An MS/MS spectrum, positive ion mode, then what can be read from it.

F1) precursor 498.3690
159.0918 999 C10H11N2+
90.0914 287 C4H12NO+
383.3060 223 C25H39N2O+ (loss of C5H9NO2)
187.0870 203 C11H11N2O+
130.0654 130 C9H8N+
160.0951 87
411.3005 76 C26H39N2O2+ (loss of C4H9NO)
139.0869 76 C7H11N2O+
88.0758 75 C4H10NO+
127.0870 71 C6H11N2O+
188.0711 69 C11H10NO2+
351.3010 65 C21H39N2O2+ (loss of C9H9NO)
353.3161 56 C21H41N2O2+ (loss of C9H7NO)
170.0604 47 C11H8NO+
89.0598 46
70.0655 45 C4H8N+
169.0761 43 C11H9N2+
90.9766 41
Assignment: Ion C30H48N3O3+, likely [M+H]+ of C30H47N3O3; structure open. Likely class: Carboxylic acids and derivatives. (p = 0.82). Retention time: 382 s.
